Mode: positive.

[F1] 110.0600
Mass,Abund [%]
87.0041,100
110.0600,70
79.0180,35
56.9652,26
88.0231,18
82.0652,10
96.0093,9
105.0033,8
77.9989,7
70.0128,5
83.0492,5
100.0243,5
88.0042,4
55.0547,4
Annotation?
Ion formula probably C6H8NO+. Possibly formed in the source. Some main peaks are unassigned, so the spectrum may be mixed. RT = 101 s

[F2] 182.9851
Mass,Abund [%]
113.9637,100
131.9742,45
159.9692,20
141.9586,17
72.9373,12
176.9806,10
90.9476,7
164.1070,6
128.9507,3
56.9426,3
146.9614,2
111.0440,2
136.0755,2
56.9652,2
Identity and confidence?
Reads as inorganic or metal-containing ion. Confidence 0.80. RT = 101 s

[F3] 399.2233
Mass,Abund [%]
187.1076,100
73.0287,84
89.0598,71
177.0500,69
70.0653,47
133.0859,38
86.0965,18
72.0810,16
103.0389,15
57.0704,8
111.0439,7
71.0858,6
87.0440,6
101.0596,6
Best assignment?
Small ions: 103.0389 C4H7O3+, 101.0596 C5H9O2+, 89.0598 C4H9O2+, 87.0440 C4H7O2+, 86.0965 C5H12N+, 73.0287 C3H5O2+, 72.0810 C4H10N+, 71.0858 C5H11+, 70.0653 C4H8N+, 57.0704 C4H9+. Tentative formulas, best first: C18H31N4O6+ (score 0.17, explains 92%). RT = 102 s

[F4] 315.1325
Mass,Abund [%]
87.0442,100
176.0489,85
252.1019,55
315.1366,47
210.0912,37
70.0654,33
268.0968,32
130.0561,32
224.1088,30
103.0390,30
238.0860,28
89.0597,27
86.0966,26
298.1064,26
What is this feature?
Reads as metal adduct ion. Confidence 0.58. RT = 103 s

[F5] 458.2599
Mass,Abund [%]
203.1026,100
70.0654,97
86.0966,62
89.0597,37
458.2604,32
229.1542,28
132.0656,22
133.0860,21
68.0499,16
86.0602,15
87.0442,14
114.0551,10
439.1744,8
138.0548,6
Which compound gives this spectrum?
Ion formula probably C20H36N5O7+. This scan alone may not settle the call. Confidence 0.76. RT = 103 s.
Annotated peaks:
  68.0499 C4H6N+
  70.0654 C4H8N+
  86.0602 C4H8NO+
  86.0966 C5H12N+
  87.0442 C4H7O2+
  89.0597 C4H9O2+
  114.0551 C5H8NO2+
  132.0656 C5H10NO3+
  138.0548 C7H8NO2+
  203.1026 C8H15N2O4+
  229.1542 C11H21N2O3+
  458.2604 C20H36N5O7+ (precursor)

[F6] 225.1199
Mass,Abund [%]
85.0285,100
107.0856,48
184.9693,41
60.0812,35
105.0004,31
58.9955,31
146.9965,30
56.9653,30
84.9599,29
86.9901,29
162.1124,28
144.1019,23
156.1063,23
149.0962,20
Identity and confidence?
Small ions: 162.1124 C7H16NO3+, 149.0962 C10H13O+, 144.1019 C7H14NO2+, 85.0285 C4H5O2+, 60.0812 C3H10N+. RT = 103 s

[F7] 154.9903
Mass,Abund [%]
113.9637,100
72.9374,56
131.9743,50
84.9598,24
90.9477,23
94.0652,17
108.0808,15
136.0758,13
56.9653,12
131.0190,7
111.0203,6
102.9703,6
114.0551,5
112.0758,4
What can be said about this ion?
Reads as inorganic or metal-containing ion. Confidence 0.80. RT = 103 s

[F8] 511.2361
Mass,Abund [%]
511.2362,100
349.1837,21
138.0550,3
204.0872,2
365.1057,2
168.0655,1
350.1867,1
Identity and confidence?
Losses from the precursor: C6H10O5 to 349.1837. Small ions: 168.0655 C8H10NO3+, 138.0550 C7H8NO2+. RT = 104 s

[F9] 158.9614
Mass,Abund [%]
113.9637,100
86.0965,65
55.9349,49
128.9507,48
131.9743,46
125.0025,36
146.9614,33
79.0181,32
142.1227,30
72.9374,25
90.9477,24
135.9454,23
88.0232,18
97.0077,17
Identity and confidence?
Likely iron adduct ion: FeC3H5NO3+. Confidence 0.96. RT = 104 s

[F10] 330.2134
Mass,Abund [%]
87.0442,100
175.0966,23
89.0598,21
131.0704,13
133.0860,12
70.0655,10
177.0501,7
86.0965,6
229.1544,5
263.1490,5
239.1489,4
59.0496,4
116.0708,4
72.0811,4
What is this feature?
Ion formula probably C13H32NO8+. This ion alone may not settle the call. Confidence 0.72. RT = 105 s.
Annotated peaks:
  70.0655 C4H8N+
  86.0965 C5H12N+
  87.0442 C4H7O2+
  89.0598 C4H9O2+
  131.0704 C6H11O3+
  175.0966 C8H15O4+
  239.1489 C10H23O6+ (loss of C3H9NO2)
  263.1490 C12H23O6+ (loss of CH9NO2)

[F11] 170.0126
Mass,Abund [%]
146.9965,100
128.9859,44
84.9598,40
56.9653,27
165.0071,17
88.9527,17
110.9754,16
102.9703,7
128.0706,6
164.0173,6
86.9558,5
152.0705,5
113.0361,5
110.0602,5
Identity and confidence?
Likely calcium adduct ion: CaC5H8NO3+. Confidence 0.79. RT = 105 s

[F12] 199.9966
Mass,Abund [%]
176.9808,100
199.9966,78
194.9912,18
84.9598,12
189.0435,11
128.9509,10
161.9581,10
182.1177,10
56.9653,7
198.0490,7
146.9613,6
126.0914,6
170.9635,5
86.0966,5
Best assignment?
Reads as inorganic or metal-containing ion. This scan alone may not settle the call. Confidence 0.78. RT = 106 s

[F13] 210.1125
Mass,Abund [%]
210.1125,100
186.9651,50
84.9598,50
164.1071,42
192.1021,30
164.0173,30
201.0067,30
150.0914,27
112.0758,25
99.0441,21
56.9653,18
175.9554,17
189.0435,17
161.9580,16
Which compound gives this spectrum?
Composition C11H16NO3+; not identified further. This scan alone may not settle the call. RT = 106 s

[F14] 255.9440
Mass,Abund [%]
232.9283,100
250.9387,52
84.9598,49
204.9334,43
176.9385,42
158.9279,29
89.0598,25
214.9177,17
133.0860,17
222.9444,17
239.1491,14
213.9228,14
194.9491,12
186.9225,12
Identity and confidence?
Reads as inorganic or metal-containing ion. Confidence 0.80. RT = 107 s

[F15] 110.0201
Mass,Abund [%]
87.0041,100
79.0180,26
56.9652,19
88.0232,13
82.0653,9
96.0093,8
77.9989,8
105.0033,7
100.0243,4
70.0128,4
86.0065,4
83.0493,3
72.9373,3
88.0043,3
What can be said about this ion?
Likely magnesium adduct ion: MgC2H4N3O+. This scan alone may not settle the call. Confidence 0.89. RT = 108 s

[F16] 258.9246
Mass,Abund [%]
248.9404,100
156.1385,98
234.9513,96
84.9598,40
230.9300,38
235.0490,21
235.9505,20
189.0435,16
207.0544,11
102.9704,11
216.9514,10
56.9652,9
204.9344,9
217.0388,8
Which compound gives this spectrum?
Reads as inorganic or metal-containing ion. Confidence 0.80. RT = 108 s

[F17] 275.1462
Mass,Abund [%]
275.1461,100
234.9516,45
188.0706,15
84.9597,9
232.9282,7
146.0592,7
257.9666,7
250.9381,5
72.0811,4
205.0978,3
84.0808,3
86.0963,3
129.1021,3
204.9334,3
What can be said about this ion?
Ion formula probably C16H20NO3+. What was isolated is the M+1 isotope of that ion. RT = 109 s

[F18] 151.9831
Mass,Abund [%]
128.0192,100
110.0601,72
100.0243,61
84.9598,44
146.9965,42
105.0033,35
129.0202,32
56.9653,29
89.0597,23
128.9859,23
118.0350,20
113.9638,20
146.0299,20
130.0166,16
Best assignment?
No annotation. RT = 109 s

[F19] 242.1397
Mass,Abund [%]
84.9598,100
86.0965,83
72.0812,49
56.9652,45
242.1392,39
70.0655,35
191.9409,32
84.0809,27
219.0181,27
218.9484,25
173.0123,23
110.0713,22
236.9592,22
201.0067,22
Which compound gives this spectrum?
Ion formula probably C12H20NO4+. Some main peaks are unassigned, so the spectrum may be mixed. RT = 111 s

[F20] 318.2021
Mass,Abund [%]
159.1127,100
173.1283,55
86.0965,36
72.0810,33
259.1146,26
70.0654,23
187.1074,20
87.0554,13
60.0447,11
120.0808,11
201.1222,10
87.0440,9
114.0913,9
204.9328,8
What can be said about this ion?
Tentatively Ser-Val-Leu, CC(C)CC(NC(=O)C(NC(=O)C(N)CO)C(C)C)C(=O)O or a related isomer (C14H27N3O5, [M+H]+). Class: Carboxylic acids and derivatives. Confidence 0.51. RT = 112 s.
Candidates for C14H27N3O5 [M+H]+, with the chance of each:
  Ser-Val-Ile, CCC(C)C(NC(=O)C(NC(=O)C(N)CO)C(C)C)C(=O)O 0.20
  Ser-Val-Leu, CC(C)CC(NC(=O)C(NC(=O)C(N)CO)C(C)C)C(=O)O 0.15
  Ser-Leu-Val, CC(C)CC(NC(=O)C(N)CO)C(=O)NC(C(=O)O)C(C)C 0.07
  none of these 0.58
Annotated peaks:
  60.0447 C2H6NO+
  70.0654 C4H8N+
  72.0810 C4H10N+
  86.0965 C5H12N+
  87.0440 C4H7O2+
  87.0554 C3H7N2O+
  114.0913 C6H12NO+
  120.0808 C8H10N+
  159.1127 C7H15N2O2+
  173.1283 C8H17N2O2+
  187.1074 C8H15N2O3+

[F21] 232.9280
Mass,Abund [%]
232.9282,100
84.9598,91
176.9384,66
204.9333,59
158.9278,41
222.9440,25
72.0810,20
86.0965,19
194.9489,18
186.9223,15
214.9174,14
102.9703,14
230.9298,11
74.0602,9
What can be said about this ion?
Reads as inorganic or metal-containing ion. Confidence 0.80. RT = 113 s

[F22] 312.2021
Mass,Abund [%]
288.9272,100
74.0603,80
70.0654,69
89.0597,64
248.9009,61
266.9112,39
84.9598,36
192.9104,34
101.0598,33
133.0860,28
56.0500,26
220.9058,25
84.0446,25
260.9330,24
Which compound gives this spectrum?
Ion formula probably C13H30NO7+. This scan alone may not settle the call. Confidence 0.80. RT = 113 s.
Annotated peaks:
  89.0597 C4H9O2+
  101.0598 C5H9O2+

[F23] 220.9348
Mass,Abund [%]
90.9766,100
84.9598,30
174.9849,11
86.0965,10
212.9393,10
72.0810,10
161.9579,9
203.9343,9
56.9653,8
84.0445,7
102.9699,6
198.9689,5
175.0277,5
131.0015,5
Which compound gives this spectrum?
Reads as inorganic or metal-containing ion. This scan alone may not settle the call. Confidence 0.78. RT = 114 s

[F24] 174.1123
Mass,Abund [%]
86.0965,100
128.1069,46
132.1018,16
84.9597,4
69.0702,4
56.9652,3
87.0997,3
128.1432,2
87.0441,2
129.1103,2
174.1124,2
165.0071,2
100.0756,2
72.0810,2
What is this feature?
Tentatively N-acetyl-l-leucine, CC(=O)NC(CC(C)C)C(=O)O or a related isomer (C8H15NO3, [M+H]+). Class: Carboxylic acids and derivatives. Confidence 0.63. RT = 114 s.
Candidates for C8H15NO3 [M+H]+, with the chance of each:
  N-acetyl-l-leucine, CC(=O)NC(CC(C)C)C(=O)O 0.63
  N-Acetyl-allo-isoleucine, CCC(C)C(NC(C)=O)C(=O)O 0.06
  N-acetyl-d-norleucine, CCCCC(NC(C)=O)C(=O)O 0.06
  none of these 0.25
Annotated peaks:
  69.0702 C5H9+
  86.0965 C5H12N+ (loss of C3H4O3)
  128.1069 C7H14NO+ (loss of CH2O2)
  132.1018 C6H14NO2+ (loss of C2H2O)
  174.1124 C8H16NO3+ (precursor)

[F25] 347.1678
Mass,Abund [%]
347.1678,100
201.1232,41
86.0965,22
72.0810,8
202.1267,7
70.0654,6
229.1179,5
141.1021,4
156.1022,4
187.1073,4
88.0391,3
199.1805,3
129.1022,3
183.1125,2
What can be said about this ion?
Small ions: 156.1022 C8H14NO2+, 141.1021 C7H13N2O+, 129.1022 C6H13N2O+, 88.0391 C3H6NO2+, 86.0965 C5H12N+, 72.0810 C4H10N+, 70.0654 C4H8N+. RT = 114 s

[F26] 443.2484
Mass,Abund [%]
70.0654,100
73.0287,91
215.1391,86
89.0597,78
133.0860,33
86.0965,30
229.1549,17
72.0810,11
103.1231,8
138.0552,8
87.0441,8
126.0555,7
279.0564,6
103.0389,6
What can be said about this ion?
Likely formula C20H34N4O7 ([M+H]+, ion C20H35N4O7+). This scan alone may not settle the call. Confidence 0.83. RT = 114 s.
Annotated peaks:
  70.0654 C4H8N+
  72.0810 C4H10N+
  73.0287 C3H5O2+
  86.0965 C5H12N+
  87.0441 C4H7O2+
  89.0597 C4H9O2+
  103.0389 C4H7O3+
  103.1231 C5H15N2+
  126.0555 C6H8NO2+
  138.0552 C7H8NO2+
  215.1391 C10H19N2O3+
  229.1549 C11H21N2O3+

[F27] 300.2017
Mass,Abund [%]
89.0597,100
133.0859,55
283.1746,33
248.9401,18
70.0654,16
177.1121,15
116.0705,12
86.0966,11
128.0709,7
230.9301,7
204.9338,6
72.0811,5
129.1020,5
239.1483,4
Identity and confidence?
Tentatively Hexaethylene glycol, OCCOCCOCCOCCOCCOCCO (C12H26O7, [M+NH4]+). Confidence 0.68. RT = 115 s.
Candidates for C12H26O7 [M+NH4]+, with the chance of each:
  Hexaethylene glycol, OCCOCCOCCOCCOCCOCCO 0.68
  none of these 0.32
Annotated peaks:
  89.0597 C4H9O2+
  239.1483 C10H23O6+ (loss of C2H7NO)
  283.1746 C12H27O7+ (loss of NH3)

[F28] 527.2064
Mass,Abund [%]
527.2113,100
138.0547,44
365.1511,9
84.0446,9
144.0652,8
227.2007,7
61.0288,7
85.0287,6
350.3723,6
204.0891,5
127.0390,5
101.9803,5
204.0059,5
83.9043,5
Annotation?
Likely formula C20H34N2O14 ([M+H]+, ion C20H35N2O14+). Confidence 0.75. RT = 115 s.
Candidates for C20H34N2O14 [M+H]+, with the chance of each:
  CC(=O)NC1C(OC2C(CO)OC(C=O)C2O)OC(CO)C(OC2OC(CO)C(O)C(O)C2N)C1O 0.29
  CC(=O)NC1C(OC2C(CO)OC(OC3C(CO)OC(C=O)C3O)C(N)C2O)OC(CO)C(O)C1O 0.18
  none of these 0.53
Annotated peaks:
  61.0288 C2H5O2+
  84.0446 C4H6NO+
  85.0287 C4H5O2+
  127.0390 C6H7O3+
  138.0547 C7H8NO2+
  144.0652 C6H10NO3+
  204.0891 C11H12N2O2+•
  227.2007 C14H27O2+
  527.2113 C20H35N2O14+ (precursor)

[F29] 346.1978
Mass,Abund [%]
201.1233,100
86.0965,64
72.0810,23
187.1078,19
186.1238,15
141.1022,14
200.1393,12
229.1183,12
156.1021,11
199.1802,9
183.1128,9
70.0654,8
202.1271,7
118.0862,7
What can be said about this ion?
Tentatively Asp-Leu-Val, CC(C)CC(NC(=O)C(N)CC(=O)O)C(=O)NC(C(=O)O)C(C)C or a related isomer (C15H27N3O6, [M+H]+). Confidence 0.52. RT = 115 s.
Candidates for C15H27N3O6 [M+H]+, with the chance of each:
  Asp-Leu-Val, CC(C)CC(NC(=O)C(N)CC(=O)O)C(=O)NC(C(=O)O)C(C)C 0.08
  Asp-Ile-Val, CCC(C)C(NC(=O)C(N)CC(=O)O)C(=O)NC(C(=O)O)C(C)C 0.07
  none of these 0.85
Annotated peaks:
  70.0654 C4H8N+
  72.0810 C4H10N+
  86.0965 C5H12N+
  118.0862 C5H12NO2+
  141.1022 C7H13N2O+
  156.1021 C8H14NO2+
  183.1128 C9H15N2O2+
  186.1238 C8H16N3O2+
  187.1078 C8H15N2O3+
  199.1802 C11H23N2O+
  200.1393 C9H18N3O2+
  201.1233 C9H17N2O3+
  229.1183 C10H17N2O4+

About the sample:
Sample origin: Homo sapiens
MS platform: Q Exactive
Study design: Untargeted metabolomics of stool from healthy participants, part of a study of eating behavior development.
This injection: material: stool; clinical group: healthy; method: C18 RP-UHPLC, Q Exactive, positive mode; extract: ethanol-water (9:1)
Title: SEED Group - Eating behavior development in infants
Keywords: Metabolomics
Repository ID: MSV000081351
